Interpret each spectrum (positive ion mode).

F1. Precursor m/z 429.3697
88.1131 = 79
135.0817 = 11
149.0946 = 11
163.1106 = 48
165.0905 = 303 (C10H13O2+)
165.1079 = 48
205.1232 = 74 (C13H17O2+)
429.3708 = 999 (precursor)
Call: Tentative composition C29H49O2+. Estimated probability 0.60. Retention 9.6 min.
Chance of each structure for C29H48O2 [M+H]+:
- Cc1c(C)c2c(c(C)c1O)CCC(C)(C=CCC(C)CCCC(C)CCCC(C)C)O2, p=26%
- C=C(C)C(CCC(C)CCCC(C)C)CCC1(C)CCc2c(C)c(O)c(C)c(C)c2O1, p=3%
- Cc1c(C)c2c(c(C)c1O)CCC(C)(CCCC(C)CCCC(C)CCC1CC1C)O2, p=3%
- something else, p=68%

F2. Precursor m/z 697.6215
59.0630 = 67
88.1126 = 16 (C5H14N+)
370.3551 = 115
580.5453 = 55 (C40H70NO+)
582.5405 = 188 (C40H70O2+•)
582.5628 = 21 (C40H72NO+)
600.4742 = 28
679.7023 = 30
697.6262 = 999 (precursor)
Call: Tentative composition C45H81N2O3+. Another ion of the same compound would help confirm this. Estimated probability 0.65. Retention 9.6 min.

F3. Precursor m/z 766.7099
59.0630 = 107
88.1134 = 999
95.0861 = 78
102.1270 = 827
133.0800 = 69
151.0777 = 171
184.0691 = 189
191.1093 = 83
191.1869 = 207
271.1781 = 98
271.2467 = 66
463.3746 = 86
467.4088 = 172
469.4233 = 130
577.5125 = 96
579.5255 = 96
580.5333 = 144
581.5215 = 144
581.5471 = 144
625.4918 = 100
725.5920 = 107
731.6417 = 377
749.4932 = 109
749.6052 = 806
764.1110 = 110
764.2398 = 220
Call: Small ions: 102.1270 C6H16N+, 95.0861 C7H11+. Retention 9.4 min.

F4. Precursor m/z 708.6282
161.1321 = 33
305.2459 = 52 (C20H33O2+)
367.3348 = 169 (C27H43+)
369.3515 = 999 (C27H45+)
673.5915 = 476 (C47H77O2+)
708.6329 = 109 (precursor)
Call: [M+NH4]+ of C47H78O3; a weak lead is CCCc1oc(CCCCCCCCCCC(=O)OC2CCC3(C)C(=CCC4C3CCC3(C)C(C(C)CCCC(C)C)CCC43)C2)c(C)c1C or something close to it. Estimated probability 0.52. Retention 9.5 min.

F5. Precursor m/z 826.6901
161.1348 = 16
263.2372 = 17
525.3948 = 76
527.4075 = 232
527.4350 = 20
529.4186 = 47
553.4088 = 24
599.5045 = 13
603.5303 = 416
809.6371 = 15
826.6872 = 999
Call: Tentative composition C52H92NO6+. Retention 9.7 min.

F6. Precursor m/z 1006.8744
88.1138 = 22
100.1142 = 15
102.1287 = 200
549.4570 = 14
549.4828 = 38
575.4980 = 36
576.5103 = 19
577.5247 = 28 (C40H67NO+•)
578.5227 = 19
600.5044 = 33
601.5142 = 28
602.5206 = 60
603.5352 = 25 (C39H71O4+)
625.5239 = 53 (C41H69O4+)
626.5273 = 44 (C41H70O4+•)
627.5267 = 23 (C40H69NO4+•)
652.5353 = 16 (C42H70NO4+)
683.4286 = 15
822.7396 = 15 (C54H96NO4+)
822.7595 = 21 (C51H100NO6+)
848.7698 = 214 (C53H102NO6+)
854.7792 = 19
902.7138 = 11
946.6835 = 27
946.7069 = 29
946.7490 = 20
989.8337 = 25
1006.8766 = 999 (precursor)
Call: Tentative composition C65H116NO6+. Estimated probability 0.54. Retention 10.4 min.

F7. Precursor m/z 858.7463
88.1128 = 35
547.4714 = 999 (C35H63O4+)
549.4865 = 611 (C35H65O4+)
573.4865 = 69 (C37H65O4+)
575.5009 = 334 (C37H67O4+)
587.4615 = 41
599.5002 = 51 (C39H67O4+)
613.4817 = 36
793.5563 = 30
823.6665 = 37
841.6863 = 377
Call: C54H100NO6+; most likely C54H96O6 as [M+NH4]+. No structure assigned. A better scan would help confirm this. Estimated probability 0.84. Retention 9.5 min.

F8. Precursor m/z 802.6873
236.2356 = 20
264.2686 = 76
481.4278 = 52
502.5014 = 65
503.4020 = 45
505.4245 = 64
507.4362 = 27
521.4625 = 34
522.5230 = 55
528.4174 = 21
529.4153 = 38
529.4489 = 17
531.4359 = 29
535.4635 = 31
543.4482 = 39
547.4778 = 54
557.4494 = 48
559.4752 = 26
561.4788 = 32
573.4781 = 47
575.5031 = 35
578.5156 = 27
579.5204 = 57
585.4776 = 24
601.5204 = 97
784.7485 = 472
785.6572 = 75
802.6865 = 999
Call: Tentative composition C50H92NO6+. Retention 9.7 min.

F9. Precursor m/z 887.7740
59.0632 = 74
245.2274 = 12 (C18H29+)
261.2247 = 14
263.2404 = 25
265.2543 = 17 (C18H33O+)
313.2748 = 24 (C19H37O3+)
337.2741 = 14 (C21H37O3+)
339.2939 = 17 (C24H37N+•)
525.4650 = 16
565.5107 = 21
573.4841 = 89
575.5001 = 144
576.5090 = 17
577.0743 = 20
577.5166 = 81
581.8421 = 34
582.8395 = 33
599.5004 = 146
601.5132 = 127 (C34H69N2O6+)
603.5478 = 12 (C38H71N2O3+)
605.5295 = 13 (C37H69N2O4+)
627.5325 = 13
837.7269 = 13
855.7471 = 73
869.8467 = 39
870.8033 = 18
872.7675 = 14
887.7766 = 999 (precursor)
Call: Tentative composition C55H103N2O6+. Another ion of the same compound would help confirm this. Estimated probability 0.70. Retention 10.3 min.

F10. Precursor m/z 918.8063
261.2203 = 66 (C18H29O+)
599.5007 = 189
601.5188 = 186 (C39H69O4+)
603.5305 = 95
604.5302 = 30
605.5494 = 170 (C39H73O4+)
618.5155 = 67
619.5195 = 95
865.7700 = 42 (C57H101O5+)
883.7728 = 999 (C57H103O6+)
901.7742 = 40
918.8061 = 845 (precursor)
Call: Tentative composition C57H108NO7+. Retention 9.6 min.

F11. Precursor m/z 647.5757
95.0863 = 7 (C7H11+)
147.1145 = 8
149.1375 = 6
161.1284 = 7
163.1431 = 6
175.1515 = 5
189.1693 = 6
219.2137 = 8
223.1663 = 5
243.2063 = 8
259.2423 = 7 (C19H31+)
279.2316 = 47 (C18H31O2+)
301.2870 = 6
327.2776 = 7
329.3221 = 7 (C24H41+)
359.2965 = 36 (C24H39O2+)
367.3364 = 31 (C27H43+)
369.3508 = 137 (C27H45+)
371.2986 = 22
385.2314 = 7
385.3036 = 9
387.3340 = 10
425.3328 = 7
439.3577 = 15 (C30H47O2+)
441.2916 = 11
549.4664 = 6 (C38H61O2+)
647.5742 = 999 (precursor)
Call: Tentatively the lipid CE 18:3 (C45H74O2, [M+H]+). Estimated probability 0.51. Retention 9.4 min.

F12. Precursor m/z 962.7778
309.2193 = 24 (C20H30NaO+)
339.2923 = 25
599.4999 = 37
601.5178 = 256
617.5191 = 17
623.5120 = 37
625.5156 = 46
627.5281 = 24
645.4874 = 43 (C41H66NaO4+)
647.5097 = 31
680.6221 = 17
927.7429 = 465
945.7814 = 26
962.7756 = 999 (precursor)
Call: Tentative composition C59H105NNaO7+. Another ion of the same compound would help confirm this. Estimated probability 0.55. Retention 9.2 min.

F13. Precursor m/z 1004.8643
88.1123 = 12 (C5H14N+)
100.1118 = 9 (C6H14N+)
102.1286 = 211 (C6H16N+)
200.2423 = 16
549.4958 = 8
575.4872 = 7
575.5056 = 18 (C37H67O4+)
576.5109 = 26
598.4973 = 19
599.4896 = 16
600.5017 = 12 (C38H66NO4+)
600.5205 = 7
601.5118 = 32 (C38H67NO4+•)
602.5260 = 20
603.5285 = 18
820.6941 = 6
820.7345 = 10 (C51H98NO6+)
825.6817 = 6
826.7086 = 16
846.7523 = 9 (C53H100NO6+)
900.6956 = 16
902.7469 = 7
944.6903 = 19
984.7020 = 8
987.6293 = 9
987.6781 = 9
987.8577 = 7
1004.8585 = 999 (precursor)
Call: Tentative composition C65H114NO6+. Estimated probability 0.77. Retention 10.1 min.

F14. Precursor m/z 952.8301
88.1118 = 21
100.1149 = 9
102.1284 = 219
571.4676 = 10
573.4962 = 15
599.4993 = 18
601.5104 = 8
603.5492 = 18 (C43H71O+)
621.2950 = 20
625.5519 = 10 (C42H73O3+)
627.4913 = 20
673.4448 = 8
818.7016 = 9
845.5441 = 20
863.5460 = 34
863.5885 = 9
905.6267 = 44
917.8000 = 10 (C61H105O5+)
917.8235 = 16
935.7139 = 50
935.7505 = 43
952.8182 = 999
Call: Tentative composition C61H110NO6+. Likely class: Glycerolipids. Estimated probability 0.84. Retention 9.9 min.

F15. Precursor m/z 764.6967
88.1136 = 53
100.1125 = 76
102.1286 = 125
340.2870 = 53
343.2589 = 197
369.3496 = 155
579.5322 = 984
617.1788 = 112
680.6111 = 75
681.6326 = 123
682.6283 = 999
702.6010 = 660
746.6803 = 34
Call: Small ions: 102.1286 C6H16N+, 100.1125 C6H14N+. Retention 9.2 min.

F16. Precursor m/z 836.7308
491.4033 = 42
515.4034 = 55
517.4235 = 56
521.4708 = 50
523.4754 = 42 (C33H63O4+)
537.4502 = 254 (C33H61O5+)
539.4127 = 33
549.4830 = 213
551.5018 = 102 (C35H67O4+)
563.4687 = 353 (C35H63O5+)
565.4772 = 57
565.4972 = 26
569.4561 = 38
577.5082 = 71
577.5352 = 29
591.4733 = 37
591.4957 = 76 (C37H67O5+)
601.4913 = 27
619.5233 = 43
623.4892 = 31 (C37H67O7+)
776.4719 = 42
776.6210 = 87
776.6644 = 55
801.6390 = 40
801.7109 = 34
819.7024 = 94 (C51H95O7+)
819.7330 = 59 (C51H97NO6+•)
836.7284 = 999 (precursor)
Call: The ion is C51H98NO7+. A better scan would help confirm this. Estimated probability 0.95. Retention 9.3 min.

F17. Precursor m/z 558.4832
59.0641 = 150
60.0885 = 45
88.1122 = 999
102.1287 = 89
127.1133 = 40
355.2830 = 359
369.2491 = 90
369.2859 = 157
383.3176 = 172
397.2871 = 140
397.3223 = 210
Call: Small ions: 102.1287 C6H16N+, 88.1122 C5H14N+. Retention 9.7 min.

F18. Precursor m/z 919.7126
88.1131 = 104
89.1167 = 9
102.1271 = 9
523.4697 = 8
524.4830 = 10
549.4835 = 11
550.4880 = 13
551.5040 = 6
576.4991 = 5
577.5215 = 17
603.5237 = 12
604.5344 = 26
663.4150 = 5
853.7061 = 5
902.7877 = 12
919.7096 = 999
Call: Tentative composition C57H100KO6+. Another ion of the same compound would help confirm this. Retention 10.3 min.

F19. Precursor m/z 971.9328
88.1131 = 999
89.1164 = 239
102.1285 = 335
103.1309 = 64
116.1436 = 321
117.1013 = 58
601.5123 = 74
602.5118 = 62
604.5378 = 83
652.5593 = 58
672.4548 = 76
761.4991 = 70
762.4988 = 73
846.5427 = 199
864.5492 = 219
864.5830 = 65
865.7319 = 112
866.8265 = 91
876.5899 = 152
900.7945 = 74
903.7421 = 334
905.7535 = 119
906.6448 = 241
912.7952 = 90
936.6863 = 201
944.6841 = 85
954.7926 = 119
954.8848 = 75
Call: Small ions: 117.1013 C5H13N2O+, 116.1436 C7H18N+, 102.1285 C6H16N+, 88.1131 C5H14N+. Retention 10.3 min.

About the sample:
Run type: pooled QC
Method: positive mode
Dataset: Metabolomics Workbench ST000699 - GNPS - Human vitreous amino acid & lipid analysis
